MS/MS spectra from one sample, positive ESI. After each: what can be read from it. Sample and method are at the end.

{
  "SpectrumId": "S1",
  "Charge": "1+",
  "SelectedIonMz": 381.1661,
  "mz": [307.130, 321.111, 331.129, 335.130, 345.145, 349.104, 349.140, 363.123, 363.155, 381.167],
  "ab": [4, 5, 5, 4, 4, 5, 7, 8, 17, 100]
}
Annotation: Best ion formula, uncertain: C18H25N2O7+. This scan alone may not settle the call. Retention time: 319 s.

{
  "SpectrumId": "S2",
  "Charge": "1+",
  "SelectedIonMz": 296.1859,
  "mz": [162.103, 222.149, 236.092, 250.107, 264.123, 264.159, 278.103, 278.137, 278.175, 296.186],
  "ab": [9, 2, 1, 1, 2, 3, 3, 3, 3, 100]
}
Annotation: Best ion formula, uncertain: C16H26NO4+. The call may need more than this one scan. Retention time: 319 s.

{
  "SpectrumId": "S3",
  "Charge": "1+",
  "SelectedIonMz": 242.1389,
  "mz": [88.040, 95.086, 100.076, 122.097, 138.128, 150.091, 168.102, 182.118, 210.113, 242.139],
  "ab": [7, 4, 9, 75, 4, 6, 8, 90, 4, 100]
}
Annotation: Tentatively C=C(C)C1CNC(C(=O)OC)C1CC(=O)OC (C12H19NO4, [M+H]+). Class: Carboxylic acids and derivatives. Retention time: 319 s.
Chance of each structure for C12H19NO4 [M+H]+: C=C(C)C1CNC(C(=O)OC)C1CC(=O)OC (62%) | something else (38%)

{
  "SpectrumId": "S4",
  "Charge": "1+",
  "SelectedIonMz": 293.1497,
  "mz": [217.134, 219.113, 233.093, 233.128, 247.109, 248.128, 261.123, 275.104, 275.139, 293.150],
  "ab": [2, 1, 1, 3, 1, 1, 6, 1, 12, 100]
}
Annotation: Ion formula C15H21N2O4+; adduct and structure open. This scan alone may not settle the call. Retention time: 321 s.

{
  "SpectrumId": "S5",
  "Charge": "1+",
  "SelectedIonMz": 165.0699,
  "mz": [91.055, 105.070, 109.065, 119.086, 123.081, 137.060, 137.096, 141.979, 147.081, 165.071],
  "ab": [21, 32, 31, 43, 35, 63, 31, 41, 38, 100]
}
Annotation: By mass alone: 91.055 C7H7+. Commonly read as 91.055 (benzyl or tropylium), though other structures fit. Retention time: 322 s.

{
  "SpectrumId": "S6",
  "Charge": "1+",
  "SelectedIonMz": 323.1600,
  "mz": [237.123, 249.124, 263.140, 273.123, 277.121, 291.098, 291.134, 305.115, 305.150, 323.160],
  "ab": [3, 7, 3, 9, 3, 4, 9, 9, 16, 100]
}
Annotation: Best ion formula, uncertain: C16H23N2O5+. Retention time: 322 s.

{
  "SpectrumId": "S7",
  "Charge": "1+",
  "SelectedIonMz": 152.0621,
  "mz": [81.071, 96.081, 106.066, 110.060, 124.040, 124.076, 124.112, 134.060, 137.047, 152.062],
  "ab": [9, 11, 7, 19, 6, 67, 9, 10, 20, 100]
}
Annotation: Not annotated. Retention time: 323 s.

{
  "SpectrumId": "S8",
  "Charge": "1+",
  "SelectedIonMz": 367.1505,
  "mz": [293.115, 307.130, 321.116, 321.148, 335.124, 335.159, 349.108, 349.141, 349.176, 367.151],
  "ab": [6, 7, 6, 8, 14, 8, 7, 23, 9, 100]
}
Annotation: Best ion formula, uncertain: C17H23N2O7+. This scan alone may not settle the call. Retention time: 323 s.

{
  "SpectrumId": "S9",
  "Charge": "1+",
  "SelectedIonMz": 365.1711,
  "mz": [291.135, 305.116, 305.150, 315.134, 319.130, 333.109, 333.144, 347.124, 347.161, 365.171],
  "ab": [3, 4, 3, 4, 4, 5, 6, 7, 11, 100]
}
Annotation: Ion formula C18H25N2O6+; adduct and structure open. Retention time: 325 s.

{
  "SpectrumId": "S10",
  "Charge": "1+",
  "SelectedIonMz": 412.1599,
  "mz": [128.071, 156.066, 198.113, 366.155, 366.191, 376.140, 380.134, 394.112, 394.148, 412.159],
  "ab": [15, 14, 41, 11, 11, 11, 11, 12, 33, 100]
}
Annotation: Best ion formula, uncertain: C19H26NO9+. Retention time: 325 s.

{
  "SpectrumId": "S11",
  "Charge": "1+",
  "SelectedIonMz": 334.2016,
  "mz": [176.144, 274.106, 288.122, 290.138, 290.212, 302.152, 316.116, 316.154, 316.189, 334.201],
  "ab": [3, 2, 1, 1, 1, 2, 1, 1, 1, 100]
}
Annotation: Best ion formula, uncertain: C19H28NO4+. This scan alone may not settle the call. Retention time: 326 s.

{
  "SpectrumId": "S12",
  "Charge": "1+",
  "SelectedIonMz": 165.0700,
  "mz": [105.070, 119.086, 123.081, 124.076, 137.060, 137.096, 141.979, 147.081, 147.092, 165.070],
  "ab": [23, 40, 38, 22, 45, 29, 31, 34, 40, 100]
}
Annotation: Unknown. Retention time: 327 s.

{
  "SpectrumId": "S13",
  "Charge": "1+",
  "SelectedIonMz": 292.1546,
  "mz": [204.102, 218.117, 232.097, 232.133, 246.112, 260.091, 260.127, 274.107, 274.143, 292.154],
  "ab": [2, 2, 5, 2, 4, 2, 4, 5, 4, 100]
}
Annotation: Ion formula C16H22NO4+; adduct and structure open. This scan alone may not settle the call. Retention time: 328 s.

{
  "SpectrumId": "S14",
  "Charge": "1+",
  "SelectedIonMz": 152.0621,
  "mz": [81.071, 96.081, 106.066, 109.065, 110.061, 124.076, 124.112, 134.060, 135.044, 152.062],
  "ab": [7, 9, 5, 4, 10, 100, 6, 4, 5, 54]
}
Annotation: Not annotated. Retention time: 328 s.

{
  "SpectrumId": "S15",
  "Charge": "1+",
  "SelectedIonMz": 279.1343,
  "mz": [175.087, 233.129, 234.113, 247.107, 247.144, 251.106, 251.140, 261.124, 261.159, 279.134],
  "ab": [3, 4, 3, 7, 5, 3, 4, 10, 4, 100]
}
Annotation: Best ion formula, uncertain: C14H19N2O4+. Retention time: 329 s.

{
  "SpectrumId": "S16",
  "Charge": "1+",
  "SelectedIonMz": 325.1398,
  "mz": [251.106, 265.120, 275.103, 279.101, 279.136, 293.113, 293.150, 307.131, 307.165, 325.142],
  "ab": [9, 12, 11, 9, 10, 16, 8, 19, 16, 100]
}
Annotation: Ion C15H21N2O6+, likely [M+H]+ of C15H20N2O6; structure open. Retention time: 331 s.

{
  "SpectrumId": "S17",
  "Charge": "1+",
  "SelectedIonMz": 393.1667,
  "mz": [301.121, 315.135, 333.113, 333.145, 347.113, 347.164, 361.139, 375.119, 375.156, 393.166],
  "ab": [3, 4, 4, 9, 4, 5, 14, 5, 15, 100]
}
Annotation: Tentative formulas, best first: C19H25N2O7+ (score 0.52, explains 60%). Top candidate: [M+H]+ of C19H24N2O7. Retention time: 331 s.

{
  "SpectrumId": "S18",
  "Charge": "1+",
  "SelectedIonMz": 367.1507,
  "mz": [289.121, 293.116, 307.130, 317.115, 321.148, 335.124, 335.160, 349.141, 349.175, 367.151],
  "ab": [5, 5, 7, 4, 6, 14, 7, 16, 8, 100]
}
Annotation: Best ion formula, uncertain: C17H23N2O7+. This scan alone may not settle the call. Retention time: 332 s.

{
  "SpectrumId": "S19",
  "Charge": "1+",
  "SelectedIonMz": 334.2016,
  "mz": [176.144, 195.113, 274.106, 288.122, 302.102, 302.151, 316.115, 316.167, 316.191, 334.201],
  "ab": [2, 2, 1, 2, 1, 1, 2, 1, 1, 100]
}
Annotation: Best ion formula, uncertain: C19H28NO4+. Retention time: 332 s.

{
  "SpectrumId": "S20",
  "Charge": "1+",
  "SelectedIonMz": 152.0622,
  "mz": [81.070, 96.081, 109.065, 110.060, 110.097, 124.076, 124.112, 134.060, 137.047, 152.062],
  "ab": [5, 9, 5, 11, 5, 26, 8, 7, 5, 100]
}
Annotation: Unknown. Retention time: 335 s.

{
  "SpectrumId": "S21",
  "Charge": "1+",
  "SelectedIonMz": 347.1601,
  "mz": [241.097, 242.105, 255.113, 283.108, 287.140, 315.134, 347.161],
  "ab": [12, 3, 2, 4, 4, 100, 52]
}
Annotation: Tentatively COc1cc(-c2nc3c(n2O)C(=O)CC(C)(C)C3)cc(OC)c1OC or a related isomer (C18H22N2O5, [M+H]+). Retention time: 335 s.

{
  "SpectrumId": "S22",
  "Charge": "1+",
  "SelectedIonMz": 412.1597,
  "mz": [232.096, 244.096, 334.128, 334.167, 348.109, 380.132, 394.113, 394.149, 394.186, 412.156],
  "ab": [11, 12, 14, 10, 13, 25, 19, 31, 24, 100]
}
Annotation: Neutral losses: C6H12O6 to 232.096. Retention time: 337 s.

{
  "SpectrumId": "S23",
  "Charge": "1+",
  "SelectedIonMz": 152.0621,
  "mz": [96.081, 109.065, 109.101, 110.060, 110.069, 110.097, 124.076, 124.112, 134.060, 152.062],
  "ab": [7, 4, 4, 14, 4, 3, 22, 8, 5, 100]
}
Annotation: No confident match or formula. Retention time: 340 s.

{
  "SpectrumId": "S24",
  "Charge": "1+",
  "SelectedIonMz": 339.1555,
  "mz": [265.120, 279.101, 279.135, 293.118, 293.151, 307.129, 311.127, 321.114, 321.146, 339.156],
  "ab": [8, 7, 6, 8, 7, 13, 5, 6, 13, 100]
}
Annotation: Best ion formula, uncertain: C16H23N2O6+. This ion alone may not settle the call. Retention time: 341 s.

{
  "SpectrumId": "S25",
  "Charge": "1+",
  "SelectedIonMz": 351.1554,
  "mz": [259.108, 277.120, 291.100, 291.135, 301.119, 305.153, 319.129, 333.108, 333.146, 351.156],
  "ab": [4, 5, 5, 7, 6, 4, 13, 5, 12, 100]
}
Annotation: Best ion formula, uncertain: C17H23N2O6+. Retention time: 341 s.

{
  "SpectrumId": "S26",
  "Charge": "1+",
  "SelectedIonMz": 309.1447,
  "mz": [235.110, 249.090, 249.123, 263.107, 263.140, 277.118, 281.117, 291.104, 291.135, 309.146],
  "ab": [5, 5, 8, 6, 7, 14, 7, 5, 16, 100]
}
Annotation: Ion formula C15H21N2O5+; adduct and structure open. This scan alone may not settle the call. Retention time: 342 s.

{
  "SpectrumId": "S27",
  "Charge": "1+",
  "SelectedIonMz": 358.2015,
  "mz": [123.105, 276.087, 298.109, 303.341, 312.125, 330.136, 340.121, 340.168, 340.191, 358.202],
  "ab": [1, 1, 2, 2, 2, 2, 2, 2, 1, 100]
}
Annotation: Best ion formula, uncertain: C21H28NO4+. Retention time: 343 s.

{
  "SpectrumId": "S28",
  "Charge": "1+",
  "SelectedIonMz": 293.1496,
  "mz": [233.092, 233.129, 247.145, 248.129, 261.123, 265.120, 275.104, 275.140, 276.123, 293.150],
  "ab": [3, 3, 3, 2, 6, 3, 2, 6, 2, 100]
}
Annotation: Best ion formula, uncertain: C15H21N2O4+. Retention time: 344 s.
Chance of each structure for C15H20N2O4 [M+H]+: Epiderstatin, CC1CC(C)C(O)=NC1=CC(=O)CC1CC(=O)N=C(O)C1 (19%) | Bripiodionen, CC(C)C1OC(=C2C(=O)C(CC(N)=O)N=C2O)C=CC1C (16%) | CC12C(=O)N3CCCN4C(=O)C1(C)C1(C)C4(O)OC3C21C (4%) | something else (61%)

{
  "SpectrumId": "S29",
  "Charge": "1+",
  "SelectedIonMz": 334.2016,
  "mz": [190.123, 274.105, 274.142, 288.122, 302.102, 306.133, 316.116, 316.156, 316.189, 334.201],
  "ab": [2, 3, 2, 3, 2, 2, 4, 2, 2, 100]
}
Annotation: Best ion formula, uncertain: C19H28NO4+. This scan alone may not settle the call. Retention time: 345 s.

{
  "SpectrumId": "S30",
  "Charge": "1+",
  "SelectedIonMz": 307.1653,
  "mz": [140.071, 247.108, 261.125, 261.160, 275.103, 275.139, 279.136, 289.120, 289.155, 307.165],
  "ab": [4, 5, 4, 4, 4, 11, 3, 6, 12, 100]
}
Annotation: Ion C16H23N2O4+, likely [M+H]+ of C16H22N2O4; structure open. Retention time: 346 s.

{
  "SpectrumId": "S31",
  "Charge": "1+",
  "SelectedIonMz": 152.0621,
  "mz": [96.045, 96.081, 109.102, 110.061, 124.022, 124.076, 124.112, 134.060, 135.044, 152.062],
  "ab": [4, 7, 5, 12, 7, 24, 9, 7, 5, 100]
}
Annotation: Not annotated. Retention time: 346 s.

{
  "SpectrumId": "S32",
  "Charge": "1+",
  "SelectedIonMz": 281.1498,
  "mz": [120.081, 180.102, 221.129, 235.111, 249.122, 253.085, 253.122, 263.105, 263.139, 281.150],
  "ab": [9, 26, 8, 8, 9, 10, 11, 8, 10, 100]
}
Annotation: Ion C14H21N2O4+, likely [M+H]+ of C14H20N2O4; structure open. Retention time: 348 s.

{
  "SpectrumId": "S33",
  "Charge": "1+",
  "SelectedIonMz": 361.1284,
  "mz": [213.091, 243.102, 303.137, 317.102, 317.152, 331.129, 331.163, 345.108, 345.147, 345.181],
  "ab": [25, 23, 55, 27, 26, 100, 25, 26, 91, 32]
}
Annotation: Ion formula C19H21O7+; adduct and structure open. Some main peaks are unassigned, so the spectrum may be mixed. Retention time: 351 s.

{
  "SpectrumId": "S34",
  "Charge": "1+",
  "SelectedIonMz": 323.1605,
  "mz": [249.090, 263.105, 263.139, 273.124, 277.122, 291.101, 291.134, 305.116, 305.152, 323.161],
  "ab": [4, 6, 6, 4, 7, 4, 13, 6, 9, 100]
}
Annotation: Ion C16H23N2O5+, likely [M+H]+ of C16H22N2O5; structure open. Retention time: 352 s.
Chance of each structure for C16H22N2O5 [M+H]+: CCOC(=O)c1ccc(N2CCOCC2)c(NC(=O)COC)c1 (in silico) (11%) | CCOC(=O)C1CCN(c2ccc(C(C)=O)c(O)c2N)CC1O (in silico) (4%) | CCN1C(=O)COCC1C(O)c1ccc(NC(=O)COC)cc1 (4%) | something else (81%)

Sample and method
Listed for the study as a whole: Synechococcus, environmental samples
MS platform: Orbitrap QExactive HF
Preparation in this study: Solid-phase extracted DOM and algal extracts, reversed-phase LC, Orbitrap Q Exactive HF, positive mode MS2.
Material: marine DOM
Project: DOM Interlab-LCMS 2021 - lab15
Accession: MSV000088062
